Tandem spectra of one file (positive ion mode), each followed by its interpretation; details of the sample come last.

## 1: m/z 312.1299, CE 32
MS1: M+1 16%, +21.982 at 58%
strong (>30%): 180.0881 [C7H10N5O+]
Which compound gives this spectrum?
Ion C12H18N5O5+, likely [M+H]+ of C12H17N5O5; structure open. A better scan would help confirm this. Confidence 0.77. Eluted at 4.4 min.
Possible structures for C12H17N5O5 [M+H]+ (probability): N2,N2-Dimethylguanosine, CN(C)c1nc2c(ncn2C2OC(CO)C(O)C2O)c(=O)[nH]1: 0.19 | CCNc1nc2c(=O)[nH]cnc2n1C1OC(CO)C(O)C1O: 0.03 | other: 0.78

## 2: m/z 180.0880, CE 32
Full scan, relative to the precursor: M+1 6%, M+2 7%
strong (>30%): 180.0880 [C7H10N5O+ precursor]
weak (<5%): 84.9594 103.9398 110.0351 [C4H4N3O+ (C3H6N2 lost)] 110.0499 120.0812 135.0300 [C5H3N4O+ (C2H7N lost)] 137.0822 [C6H9N4+ (HNCO lost)] 147.9654 162.0772 [C7H8N5+ (H2O lost)]
Best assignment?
[M+H]+ of C7H9N5O; best candidate, uncertain: CN(C)c1nc2nc[nH]c2c(=O)[nH]1. Confidence 0.57. Eluted at 4.4 min.
Possible structures for C7H9N5O [M+H]+ (probability): CN(C)c1nc2nc[nH]c2c(=O)[nH]1: 0.57 | 6-(dimethylamino)-3,7-dihydropurin-2-one, CN(C)c1nc(=O)[nH]c2nc[nH]c12: 0.04 | other: 0.39

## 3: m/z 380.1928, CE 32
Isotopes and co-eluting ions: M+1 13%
strong (>30%): 110.0714 [C5H8N3+] 129.1025 [C6H13N2O+] 156.0771 [C6H10N3O2+] 380.1932 [C17H26N5O5+ precursor]
medium (5-30%): 60.0446 [C2H6NO+] 70.0651 [C4H8N+] 72.0805 [C4H10N+] 84.0446 [C4H6NO+] 84.0808 [C5H10N+] 86.0964 [C5H12N+] 105.0659 [C3H9N2O2+] 197.1294 [C10H17N2O2+] 216.0969
weak (<5%): 116.0700 129.0668 240.1323 313.2613 362.1923
Which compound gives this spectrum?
Best ion formula, uncertain: C17H26N5O5+. Confidence 0.74. Eluted at 4.4 min.

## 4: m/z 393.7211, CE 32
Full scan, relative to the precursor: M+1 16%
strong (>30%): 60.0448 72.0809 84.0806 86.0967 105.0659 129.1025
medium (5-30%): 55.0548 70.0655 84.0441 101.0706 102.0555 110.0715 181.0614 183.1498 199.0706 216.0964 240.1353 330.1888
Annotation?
By mass alone: 129.1025 C6H13N2O+, 110.0715 C5H8N3+, 105.0659 C3H9N2O2+, 102.0555 C4H8NO2+, 101.0706 C4H9N2O+, 86.0967 C5H12N+, 84.0806 C5H10N+, 84.0441 C4H6NO+, 72.0809 C4H10N+, 70.0655 C4H8N+, 60.0448 C2H6NO+, 55.0548 C4H7+. Commonly read as 110.0715 (histidine immonium), 86.0967 (leucine or isoleucine immonium), 84.0806 (lysine or pipecolate immonium), though other structures fit. No formula scored well. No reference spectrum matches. Eluted at 4.4 min.

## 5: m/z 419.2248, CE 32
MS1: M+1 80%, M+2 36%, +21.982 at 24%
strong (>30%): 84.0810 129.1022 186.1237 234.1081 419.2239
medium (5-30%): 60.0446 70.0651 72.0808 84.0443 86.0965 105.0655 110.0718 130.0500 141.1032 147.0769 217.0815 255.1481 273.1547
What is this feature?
By mass alone: 147.0769 C5H11N2O3+, 130.0500 C5H8NO3+, 129.1022 C6H13N2O+, 105.0655 C3H9N2O2+, 86.0965 C5H12N+, 84.0810 C5H10N+, 84.0443 C4H6NO+, 72.0808 C4H10N+, 70.0651 C4H8N+, 60.0446 C2H6NO+. Commonly read as 86.0965 (leucine or isoleucine immonium), 84.0810 (lysine or pipecolate immonium), 84.0443 (glutamate or glutamine fragment), though other structures fit. No formula scored well. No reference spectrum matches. Eluted at 4.4 min.

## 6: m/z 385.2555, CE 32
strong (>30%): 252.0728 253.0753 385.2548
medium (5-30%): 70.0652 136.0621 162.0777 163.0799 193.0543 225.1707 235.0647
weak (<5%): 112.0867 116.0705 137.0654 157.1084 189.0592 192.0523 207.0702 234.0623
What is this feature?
Best ion formula, uncertain: C17H33N6O4+. Some main peaks are unassigned, so the spectrum may be mixed. The spectrum may be mixed. Eluted at 4.5 min.

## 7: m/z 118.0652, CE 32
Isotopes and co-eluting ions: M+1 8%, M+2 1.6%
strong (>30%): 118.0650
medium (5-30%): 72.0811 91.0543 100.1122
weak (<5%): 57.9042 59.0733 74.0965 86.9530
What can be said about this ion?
The ion is C8H8N+. Eluted at 4.5 min.

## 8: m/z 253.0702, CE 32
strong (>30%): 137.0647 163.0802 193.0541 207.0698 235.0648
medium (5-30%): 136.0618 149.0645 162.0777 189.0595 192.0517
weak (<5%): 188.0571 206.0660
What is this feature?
By mass alone: 162.0777 C7H8N5+, 136.0618 C5H6N5+. Commonly read as 136.0618 (protonated adenine), though other structures fit. No formula scored well. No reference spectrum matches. The spectrum may be mixed. Eluted at 4.5 min.

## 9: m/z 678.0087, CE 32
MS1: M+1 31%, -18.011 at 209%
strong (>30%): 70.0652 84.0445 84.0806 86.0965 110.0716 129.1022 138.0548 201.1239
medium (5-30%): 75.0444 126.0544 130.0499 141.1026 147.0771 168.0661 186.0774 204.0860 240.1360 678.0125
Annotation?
By mass alone: 168.0661 C8H10NO3+, 147.0771 C5H11N2O3+, 141.1026 C7H13N2O+, 138.0548 C7H8NO2+, 130.0499 C5H8NO3+, 129.1022 C6H13N2O+, 110.0716 C5H8N3+, 86.0965 C5H12N+, 84.0806 C5H10N+, 84.0445 C4H6NO+, 75.0444 C3H7O2+, 70.0652 C4H8N+. Commonly read as 110.0716 (histidine immonium), 86.0965 (leucine or isoleucine immonium), 84.0806 (lysine or pipecolate immonium), though other structures fit. No formula scored well. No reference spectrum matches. Eluted at 4.5 min.

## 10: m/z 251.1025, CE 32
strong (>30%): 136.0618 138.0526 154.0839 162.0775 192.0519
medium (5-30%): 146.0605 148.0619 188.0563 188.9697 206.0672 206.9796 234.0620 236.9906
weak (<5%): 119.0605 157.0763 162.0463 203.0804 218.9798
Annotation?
By mass alone: 162.0775 C7H8N5+, 148.0619 C6H6N5+, 136.0618 C5H6N5+. Commonly read as 136.0618 (protonated adenine), though other structures fit. No formula scored well. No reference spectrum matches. The spectrum may be mixed. Eluted at 4.5 min.

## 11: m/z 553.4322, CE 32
strong (>30%): 110.0714 [C5H8N3+] 136.0755 [C8H10NO+]
medium (5-30%): 72.0808 [C4H10N+] 74.0601 [C3H8NO+] 83.0604 [C4H7N2+] 84.0445 [C4H6NO+] 84.0809 [C5H10N+] 101.0710 [C4H9N2O+] 111.0750 164.1182 [C9H14N3+] 165.0546 [C9H9O3+] 182.0812 [C9H12NO3+] 209.1398 [C10H17N4O+] 237.1248
weak (<5%): 56.0497 [C3H6N+] 119.0493 [C8H7O+] 137.0789 238.1283
What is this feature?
Best ion formula, uncertain: C30H57N4O5+. Another ion of the same compound would help confirm this. Confidence 0.55. The spectrum may be mixed. Eluted at 4.5 min.

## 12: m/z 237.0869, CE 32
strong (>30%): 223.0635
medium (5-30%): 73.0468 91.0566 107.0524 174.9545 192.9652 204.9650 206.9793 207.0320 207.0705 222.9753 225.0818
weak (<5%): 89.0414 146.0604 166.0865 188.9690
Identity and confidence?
Reads as siloxane background ion. Confidence 0.95. The spectrum may be mixed. Eluted at 4.5 min.

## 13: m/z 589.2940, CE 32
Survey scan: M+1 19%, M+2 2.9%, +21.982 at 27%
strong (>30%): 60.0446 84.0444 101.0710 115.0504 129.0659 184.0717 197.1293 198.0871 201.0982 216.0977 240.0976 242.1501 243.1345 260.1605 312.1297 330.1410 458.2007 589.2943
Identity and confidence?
By mass alone: 129.0659 C5H9N2O2+, 115.0504 C4H7N2O2+, 101.0710 C4H9N2O+, 84.0444 C4H6NO+, 60.0446 C2H6NO+. Commonly read as 84.0444 (glutamate or glutamine fragment), though other structures fit. Ranked ion formulas (unconfirmed): C23H41N8O10+, score 0.23. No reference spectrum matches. Eluted at 4.5 min.

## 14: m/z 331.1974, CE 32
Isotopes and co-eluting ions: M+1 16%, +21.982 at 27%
strong (>30%): 72.0809 [C4H10N+] 186.1238 [C8H16N3O2+] 214.1186 [C9H16N3O3+]
medium (5-30%): 118.0863 [C5H12NO2+] 127.0867 [C6H11N2O+] 141.1023 [C7H13N2O+] 152.0708 [C8H10NO2+] 169.0972 [C8H13N2O2+] 297.1446
weak (<5%): 87.0554 217.1548 227.1387
Identity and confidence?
Tentatively Asn-Val-Val, CC(C)C(NC(=O)C(NC(=O)C(N)CC(N)=O)C(C)C)C(=O)O or a related isomer (C14H26N4O5, [M+H]+). A better scan would help confirm this. Confidence 0.58. Eluted at 4.5 min.
Possible structures for C14H26N4O5 [M+H]+ (probability): Asn-Val-Val, CC(C)C(NC(=O)C(NC(=O)C(N)CC(N)=O)C(C)C)C(=O)O: 0.58 | other: 0.42

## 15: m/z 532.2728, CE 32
strong (>30%): 86.0965 [C5H12N+] 110.0715 [C5H8N3+] 129.1023 [C6H13N2O+] 156.0771 [C6H10N3O2+] 201.1235 [C9H17N2O3+]
medium (5-30%): 84.0442 [C4H6NO+] 84.0808 [C5H10N+] 88.0393 [C3H6NO2+] 101.0710 [C4H9N2O+] 105.0656 [C3H9N2O2+] 111.0755 130.1072 141.1022 [C7H13N2O+] 156.1036 183.1129 [C9H15N2O2+] 202.1270 229.1180 [C10H17N2O4+] 344.1399
Annotation?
Ion C21H38N7O9+, likely [M+H]+ of C21H37N7O9; structure open. Confidence 0.80. The spectrum may be mixed. Eluted at 4.5 min.

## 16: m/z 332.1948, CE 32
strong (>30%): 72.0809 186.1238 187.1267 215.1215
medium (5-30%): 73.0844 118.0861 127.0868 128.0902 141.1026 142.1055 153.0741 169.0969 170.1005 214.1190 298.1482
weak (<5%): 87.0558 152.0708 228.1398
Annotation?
By mass alone: 169.0969 C8H13N2O2+, 141.1026 C7H13N2O+, 127.0868 C6H11N2O+, 118.0861 C5H12NO2+, 72.0809 C4H10N+. No formula scored well. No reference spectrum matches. The spectrum may be mixed. Eluted at 4.6 min.

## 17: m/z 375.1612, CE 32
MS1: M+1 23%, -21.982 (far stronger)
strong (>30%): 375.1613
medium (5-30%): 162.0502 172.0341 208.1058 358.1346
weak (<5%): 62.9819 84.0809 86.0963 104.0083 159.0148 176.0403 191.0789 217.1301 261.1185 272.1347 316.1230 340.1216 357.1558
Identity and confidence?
Mass differences fit NH3 to 358.1346. By mass alone: 84.0809 C5H10N+. No formula scored well. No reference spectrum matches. Eluted at 4.6 min.

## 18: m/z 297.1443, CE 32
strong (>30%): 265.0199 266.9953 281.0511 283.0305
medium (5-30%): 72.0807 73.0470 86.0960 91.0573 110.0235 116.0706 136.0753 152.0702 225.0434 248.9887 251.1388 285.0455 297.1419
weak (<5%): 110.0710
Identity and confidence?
Best ion formula, uncertain: C14H21N2O5+. Another ion of the same compound would help confirm this. Some main peaks are unassigned, so the spectrum may be mixed. The spectrum may be mixed. Eluted at 4.6 min.

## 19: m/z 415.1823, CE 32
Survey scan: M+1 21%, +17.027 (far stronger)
strong (>30%): 86.0964 [C5H12N+] 201.1233 [C9H17N2O3+]
medium (5-30%): 88.0393 [C3H6NO2+] 141.1022 [C7H13N2O+] 156.1016 [C8H14NO2+] 183.1129 [C9H15N2O2+] 229.1181 [C10H17N2O4+] 328.1517 344.1450 [C14H22N3O7+ (C3H5NO lost)]
weak (<5%): 211.1076 326.1348
What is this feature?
Best ion formula, uncertain: C17H27N4O8+. Confidence 0.60. Eluted at 4.6 min.
Possible structures (probability): CC(C)CC1NC(=O)C(CC(=O)O)NC(=O)C(C)NC(=O)C(CC(=O)O)NC1=O as [M+H]+ (in silico): 0.05 | CC(C)CC(NC(=O)C(N)CC(=O)O)C(=O)NC(CC(=O)O)C(=O)NC(C)C(=O)O as [M+H-H2O]+ (in silico): 0.03 | CC(C)CC1NC(=O)C(CC(=O)O)NC(=O)C(CC(=O)O)NC(=O)C(C)NC1=O as [M+H]+ (in silico): 0.03 | other: 0.89

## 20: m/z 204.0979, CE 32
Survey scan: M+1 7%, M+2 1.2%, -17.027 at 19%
strong (>30%): 87.0554 [C3H7N2O+] 124.0395 [C6H6NO2+ (CH8N2O2 lost)] 145.0609 [C5H9N2O3+ (C2H5NO lost)] 170.0448 187.0714 [C7H11N2O4+ (NH3 lost)]
medium (5-30%): 99.0554 [C4H7N2O+] 141.0666 [C6H9N2O2+ (CH5NO2 lost)] 158.0926 [C6H12N3O2+ (CH2O2 lost)] 169.0607 [C7H9N2O3+ (H2O + NH3 lost)] 204.0970 [C7H14N3O4+ precursor]
weak (<5%): 70.0288 90.0550 127.0501 [C5H7N2O2+ (C2H7NO2 lost)] 186.0877
Which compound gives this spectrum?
Tentatively Asn-Ala, CC(NC(=O)C(N)CC(N)=O)C(=O)O or a related isomer (C7H13N3O4, [M+H]+). Likely class: Carboxylic acids and derivatives. Confidence 0.67. Eluted at 4.6 min.
Possible structures for C7H13N3O4 [M+H]+ (probability): Asn-Ala, CC(NC(=O)C(N)CC(N)=O)C(=O)O: 0.67 | other: 0.33

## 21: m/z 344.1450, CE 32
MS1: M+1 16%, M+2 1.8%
strong (>30%): 201.1234 [C9H17N2O3+]
medium (5-30%): 86.0964 [C5H12N+] 87.0554 [C3H7N2O+] 88.0395 [C3H6NO2+] 141.1023 [C7H13N2O+] 156.1019 [C8H14NO2+] 183.1131 [C9H15N2O2+] 202.1264 229.1181 [C10H17N2O4+]
Best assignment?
Best ion formula, uncertain: C14H22N3O7+. Confidence 0.81. Eluted at 4.6 min.

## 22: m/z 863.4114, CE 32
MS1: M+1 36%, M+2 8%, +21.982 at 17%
strong (>30%): 187.0715 [C7H11N2O4+] 201.1234 [C9H17N2O3+] 204.0979 [C7H14N3O4+] 229.1183 [C10H17N2O4+] 432.2090
medium (5-30%): 86.0965 [C5H12N+] 87.0553 [C3H7N2O+] 124.0394 [C6H6NO2+] 141.1025 [C7H13N2O+] 145.0610 [C5H9N2O3+] 170.0448 [C7H8NO4+] 183.1131 [C9H15N2O2+] 186.0876 [C7H12N3O3+] 343.1609 344.1448 414.1971 415.1822
weak (<5%): 156.1016
Which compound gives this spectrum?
Best ion formula, uncertain: C34H59N10O16+. Confidence 0.87. Eluted at 4.6 min.
Possible structures for C17H29N5O8 [2M+H]+ (probability): CC(C)CC(NC(=O)C(N)CC(=O)O)C(=O)NC(CC(N)=O)C(=O)NC(C)C(=O)O (in silico): 0.11 | CCC(C)C(NC(=O)C(N)CC(=O)O)C(=O)NC(CC(N)=O)C(=O)NC(C)C(=O)O (in silico): 0.03 | other: 0.86

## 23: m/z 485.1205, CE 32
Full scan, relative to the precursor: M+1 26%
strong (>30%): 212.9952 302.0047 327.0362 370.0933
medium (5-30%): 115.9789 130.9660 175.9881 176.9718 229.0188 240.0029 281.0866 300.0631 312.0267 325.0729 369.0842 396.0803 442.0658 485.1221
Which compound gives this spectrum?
Likely iron adduct ion: FeC13H34N2O11Cl+. Confidence 0.61. Eluted at 4.6 min.

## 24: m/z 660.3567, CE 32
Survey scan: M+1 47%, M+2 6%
strong (>30%): 86.0965 [C5H12N+] 116.0707 [C5H10NO2+] 187.0714 [C7H11N2O4+] 201.1235 [C9H17N2O3+] 204.0979 [C7H14N3O4+] 229.1554 [C11H21N2O3+] 432.2085 [C17H30N5O8+]
medium (5-30%): 87.0553 [C3H7N2O+] 124.0398 [C6H6NO2+] 145.0618 [C5H9N2O3+] 170.0448 [C7H8NO4+] 183.1134 [C9H15N2O2+] 186.0871 [C7H12N3O3+] 229.1160 343.1608 344.1451 [C14H22N3O7+] 414.1986 415.1823 [C17H27N4O8+]
What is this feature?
Best ion formula, uncertain: C28H50N7O11+. The call may need more than this one scan. Confidence 0.75. Eluted at 4.6 min.

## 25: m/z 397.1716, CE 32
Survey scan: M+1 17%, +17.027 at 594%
strong (>30%): 86.0964 [C5H12N+] 155.1181 [C8H15N2O+] 183.1131 [C9H15N2O2+] 228.1345 [C10H18N3O3+] 351.1663 [C16H23N4O5+ (CH2O2 lost)] 397.1715 [C17H25N4O7+ precursor]
medium (5-30%): 88.0394 [C3H6NO2+] 115.0499 [C4H7N2O2+] 124.0403 [C6H6NO2+] 141.0655 [C6H9N2O2+] 141.1025 [C7H13N2O+] 209.1291 [C11H17N2O2+] 211.1075 [C10H15N2O3+] 254.1501 [C12H20N3O3+] 280.1266 310.1411 326.1369 337.0595
What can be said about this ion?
Best ion formula, uncertain: C17H25N4O7+. Confidence 0.76. Eluted at 4.6 min.

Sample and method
Sample origin: Homo sapiens
Mass spectrometer: Thermo Q Exactive HF-X Orbitrap
Preparation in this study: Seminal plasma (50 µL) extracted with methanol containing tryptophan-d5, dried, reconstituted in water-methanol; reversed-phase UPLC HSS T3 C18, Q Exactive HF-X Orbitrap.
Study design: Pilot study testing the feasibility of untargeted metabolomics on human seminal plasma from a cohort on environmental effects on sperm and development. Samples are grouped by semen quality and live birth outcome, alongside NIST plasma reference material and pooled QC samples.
Run details: clinical group: normal semen quality; birth outcome: Live birth; material: seminal plasma
Title: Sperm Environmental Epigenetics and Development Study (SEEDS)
